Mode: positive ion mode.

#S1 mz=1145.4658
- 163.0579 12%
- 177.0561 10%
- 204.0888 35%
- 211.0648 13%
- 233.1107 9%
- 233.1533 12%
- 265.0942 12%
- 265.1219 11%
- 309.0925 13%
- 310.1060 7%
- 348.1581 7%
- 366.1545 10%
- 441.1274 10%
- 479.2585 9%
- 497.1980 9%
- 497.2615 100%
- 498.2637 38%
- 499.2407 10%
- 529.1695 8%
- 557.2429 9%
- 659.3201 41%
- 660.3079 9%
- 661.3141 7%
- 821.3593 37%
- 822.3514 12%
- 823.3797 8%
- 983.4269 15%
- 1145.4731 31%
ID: Mass differences fit C12H20O10 to 821.3593. No confident formula. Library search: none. Observed at 173 s.

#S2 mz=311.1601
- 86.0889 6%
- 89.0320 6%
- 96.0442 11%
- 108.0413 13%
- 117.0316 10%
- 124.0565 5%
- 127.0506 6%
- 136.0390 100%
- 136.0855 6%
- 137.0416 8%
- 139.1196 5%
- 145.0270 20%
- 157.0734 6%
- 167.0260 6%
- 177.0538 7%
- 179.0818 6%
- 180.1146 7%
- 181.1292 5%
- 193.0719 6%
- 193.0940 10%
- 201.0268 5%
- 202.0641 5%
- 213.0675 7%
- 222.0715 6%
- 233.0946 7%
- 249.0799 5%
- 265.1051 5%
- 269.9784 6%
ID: Candidate ion formulas, none certain: C15H23N2O5+, score 0.11. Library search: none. Observed at 192 s.

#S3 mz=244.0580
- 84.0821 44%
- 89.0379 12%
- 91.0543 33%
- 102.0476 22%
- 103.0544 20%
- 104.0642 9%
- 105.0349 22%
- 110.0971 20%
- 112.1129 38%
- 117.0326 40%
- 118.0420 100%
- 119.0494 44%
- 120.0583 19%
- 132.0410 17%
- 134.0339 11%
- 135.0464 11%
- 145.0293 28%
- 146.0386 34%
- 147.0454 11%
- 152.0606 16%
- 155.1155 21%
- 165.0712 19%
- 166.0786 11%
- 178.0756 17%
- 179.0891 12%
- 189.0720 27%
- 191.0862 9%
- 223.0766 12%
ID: The ion is C11H11NNaO4+. Another ion of the same compound would help confirm this. Observed at 208 s.

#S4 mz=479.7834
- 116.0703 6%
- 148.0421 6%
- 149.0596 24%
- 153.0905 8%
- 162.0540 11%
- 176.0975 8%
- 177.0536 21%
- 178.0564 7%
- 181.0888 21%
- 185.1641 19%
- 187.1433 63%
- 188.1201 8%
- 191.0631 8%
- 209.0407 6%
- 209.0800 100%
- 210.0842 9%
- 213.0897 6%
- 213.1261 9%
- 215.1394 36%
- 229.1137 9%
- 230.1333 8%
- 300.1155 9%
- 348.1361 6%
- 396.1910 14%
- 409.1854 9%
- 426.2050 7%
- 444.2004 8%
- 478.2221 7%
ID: Fragments with one fitting formula: 116.0703 C5H10NO2+. No confident formula. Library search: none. Observed at 214 s.

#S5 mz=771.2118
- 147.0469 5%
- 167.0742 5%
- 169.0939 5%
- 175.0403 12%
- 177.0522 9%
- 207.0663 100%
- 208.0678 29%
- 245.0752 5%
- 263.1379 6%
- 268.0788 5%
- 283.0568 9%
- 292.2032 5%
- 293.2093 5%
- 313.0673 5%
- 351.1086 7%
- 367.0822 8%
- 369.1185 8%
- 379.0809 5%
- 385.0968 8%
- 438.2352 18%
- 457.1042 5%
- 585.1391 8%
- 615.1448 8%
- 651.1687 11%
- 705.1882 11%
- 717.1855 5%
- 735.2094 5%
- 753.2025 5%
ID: The ion is C37H39O18+. A better scan would help confirm this. Observed at 226 s.

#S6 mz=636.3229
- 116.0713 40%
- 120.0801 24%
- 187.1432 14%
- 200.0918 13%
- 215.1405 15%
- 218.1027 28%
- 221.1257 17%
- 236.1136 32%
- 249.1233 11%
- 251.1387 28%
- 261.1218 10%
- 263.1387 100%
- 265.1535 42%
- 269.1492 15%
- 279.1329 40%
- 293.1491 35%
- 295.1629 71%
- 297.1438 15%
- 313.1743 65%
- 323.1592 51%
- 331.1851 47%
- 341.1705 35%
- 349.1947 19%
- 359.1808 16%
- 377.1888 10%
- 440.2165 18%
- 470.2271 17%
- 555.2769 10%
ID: Fragments with one fitting formula: 120.0801 C8H10N+, 116.0713 C5H10NO2+. No confident formula. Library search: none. Observed at 228 s.

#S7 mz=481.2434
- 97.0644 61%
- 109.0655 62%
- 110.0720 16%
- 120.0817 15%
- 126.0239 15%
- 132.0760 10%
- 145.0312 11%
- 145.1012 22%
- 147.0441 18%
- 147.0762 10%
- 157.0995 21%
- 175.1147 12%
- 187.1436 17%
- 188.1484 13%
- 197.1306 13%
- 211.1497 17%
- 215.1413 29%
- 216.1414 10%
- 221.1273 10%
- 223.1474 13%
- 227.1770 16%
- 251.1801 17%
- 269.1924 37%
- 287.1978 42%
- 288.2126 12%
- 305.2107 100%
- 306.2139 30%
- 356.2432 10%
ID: Mass differences fit C6H8O6 to 305.2107. Fragments with one fitting formula: 147.0762 C5H11N2O3+, 145.1012 C11H13+, 109.0655 C7H9O+. No confident formula. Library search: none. Observed at 234 s.

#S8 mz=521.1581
- 93.0704 4%
- 116.0713 9% (C5H10NO2+)
- 117.0325 4% (C8H5O+)
- 119.0876 4%
- 120.0815 12% (C8H10N+)
- 125.0985 5%
- 130.0801 5%
- 145.0293 41% (C9H5O2+)
- 145.0975 8% (C6H13N2O2+)
- 146.0591 12% (C9H8NO+)
- 149.0368 4%
- 159.0925 9% (C10H11N2+)
- 159.1173 5% (C12H15+)
- 162.0526 11%
- 174.0506 4%
- 177.0544 100% (C10H9O3+)
- 178.0583 10%
- 190.0459 6%
- 195.1099 5%
- 204.1021 5% (C12H14NO2+)
- 211.0884 5%
- 211.1423 8%
- 215.1348 6%
- 229.1524 6%
- 248.1226 6%
- 334.0965 4% (C13H20NO7S+)
- 351.2323 4%
- 422.0801 4%
ID: Ion C24H29N2O9S+, likely [M+H]+ of C24H28N2O9S; structure open. Class: Cinnamic acids and derivatives. A better scan would help confirm this. (p = 0.92). Observed at 239 s.
Structure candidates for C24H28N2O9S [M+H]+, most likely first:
  COc1cc(C=CC(=O)NCCCCNC(=O)C=Cc2ccc(OS(=O)(=O)O)c(OC)c2)ccc1O (in silico) 0.13
  none of these 0.87

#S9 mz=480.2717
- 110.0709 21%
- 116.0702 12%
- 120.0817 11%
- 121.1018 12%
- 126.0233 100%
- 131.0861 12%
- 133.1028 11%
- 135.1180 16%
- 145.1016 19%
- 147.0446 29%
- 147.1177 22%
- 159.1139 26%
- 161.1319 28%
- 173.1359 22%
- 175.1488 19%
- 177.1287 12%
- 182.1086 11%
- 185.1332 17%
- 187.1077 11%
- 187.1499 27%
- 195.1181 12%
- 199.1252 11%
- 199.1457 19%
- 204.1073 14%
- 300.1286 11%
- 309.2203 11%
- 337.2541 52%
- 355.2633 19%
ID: Fragments with one fitting formula: 161.1319 C12H17+, 145.1016 C11H13+, 131.0861 C10H11+, 121.1018 C9H13+, 116.0702 C5H10NO2+, 110.0709 C5H8N3+. No confident formula. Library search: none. Observed at 252 s.

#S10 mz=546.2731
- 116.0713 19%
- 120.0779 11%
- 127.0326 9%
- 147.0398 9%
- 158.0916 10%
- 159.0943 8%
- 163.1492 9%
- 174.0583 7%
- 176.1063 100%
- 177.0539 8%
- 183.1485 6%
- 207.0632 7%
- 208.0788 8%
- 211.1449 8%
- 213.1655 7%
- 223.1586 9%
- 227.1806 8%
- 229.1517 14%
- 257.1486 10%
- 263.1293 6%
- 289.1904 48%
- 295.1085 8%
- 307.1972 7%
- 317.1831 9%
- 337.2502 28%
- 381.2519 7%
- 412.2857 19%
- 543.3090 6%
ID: Fragments with one fitting formula: 158.0916 C6H12N3O2+, 116.0713 C5H10NO2+. No confident formula. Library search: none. Observed at 267 s.

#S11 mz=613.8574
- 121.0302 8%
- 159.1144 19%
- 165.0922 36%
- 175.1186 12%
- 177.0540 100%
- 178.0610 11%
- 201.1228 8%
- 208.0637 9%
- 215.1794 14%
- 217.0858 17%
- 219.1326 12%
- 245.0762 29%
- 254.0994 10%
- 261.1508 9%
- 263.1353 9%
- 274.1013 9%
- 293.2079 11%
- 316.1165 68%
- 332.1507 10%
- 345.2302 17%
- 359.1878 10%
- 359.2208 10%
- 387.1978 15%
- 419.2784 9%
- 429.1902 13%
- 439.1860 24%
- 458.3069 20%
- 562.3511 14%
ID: No confident formula. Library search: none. Observed at 295 s.

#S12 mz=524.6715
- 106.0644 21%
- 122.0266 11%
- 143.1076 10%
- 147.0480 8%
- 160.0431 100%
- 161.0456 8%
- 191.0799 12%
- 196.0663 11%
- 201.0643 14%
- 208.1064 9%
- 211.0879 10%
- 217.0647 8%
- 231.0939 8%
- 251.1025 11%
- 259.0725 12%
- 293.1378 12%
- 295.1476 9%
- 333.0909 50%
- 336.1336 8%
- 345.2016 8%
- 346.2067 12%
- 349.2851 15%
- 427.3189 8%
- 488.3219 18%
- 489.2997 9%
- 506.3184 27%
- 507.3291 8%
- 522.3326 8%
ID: Fragments with one fitting formula: 106.0644 C7H8N+. No confident formula. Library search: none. Observed at 325 s.

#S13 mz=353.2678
- 79.0576 7%
- 81.0730 6%
- 105.0669 8%
- 107.0825 10%
- 119.0879 7%
- 123.0439 100% (C7H7O2+)
- 124.0476 8%
- 131.0889 10%
- 147.1221 7%
- 149.0535 6%
- 150.0893 6%
- 152.0674 6%
- 155.1084 5%
- 160.1198 6%
- 173.1374 8%
- 187.0394 6%
- 216.1970 6%
- 219.1835 7%
ID: Tentative composition C21H37O4+. Another ion of the same compound would help confirm this. (p = 0.79). Observed at 404 s.

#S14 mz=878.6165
- 115.0727 8%
- 115.1107 8%
- 117.0785 13%
- 123.1195 6%
- 133.0886 6%
- 139.1174 6%
- 147.0988 11%
- 175.1290 9%
- 203.1220 6%
- 231.1641 6%
- 233.1773 11% (C15H23NO+•)
- 264.2682 7% (C18H34N+)
- 272.2514 11%
- 282.2820 12%
- 300.2779 6%
- 300.3009 7%
- 441.3925 6% (C27H53O4+)
- 518.4954 9% (C34H64NO2+)
- 519.4887 6%
- 536.4173 7% (C28H58NO8+)
- 536.5023 100% (C34H66NO3+)
- 537.5119 29%
- 554.5117 47% (C34H68NO4+)
- 555.5056 21%
- 556.5236 15% (C38H68O2+•)
- 557.5354 8%
- 622.4037 6%
- 663.4453 7%
ID: A weak lead: Hex2Cer 34:1;O3, C46H87NO14, [M+H]+. A better scan would help confirm this. (p = 0.69). Observed at 577 s.

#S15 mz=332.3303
- 91.0544 100% (C7H7+)
- 92.0577 9%
- 240.2700 79%
- 241.2714 11%
- 332.3321 11% (C23H42N+ precursor)
ID: Tentatively Benzyl-dimethyl-tetradecylammonium, CCCCCCCCCCCCCC[N+](C)(C)Cc1ccccc1 or a related isomer (C23H42N, [M]+). The call may need more than this one scan. (p = 0.54). Observed at 685 s.
Structure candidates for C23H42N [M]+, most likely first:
  Benzyl-dimethyl-tetradecylammonium, CCCCCCCCCCCCCC[N+](C)(C)Cc1ccccc1 0.54
  none of these 0.46

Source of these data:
Species: Mus musculus
Acquired on: maXis
Preparation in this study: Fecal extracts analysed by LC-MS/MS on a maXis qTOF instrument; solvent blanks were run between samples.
Method: maXis qTOF, LC-MS/MS
Treatment: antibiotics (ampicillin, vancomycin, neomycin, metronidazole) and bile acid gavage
Material: feces
Time: 24 hours
Project: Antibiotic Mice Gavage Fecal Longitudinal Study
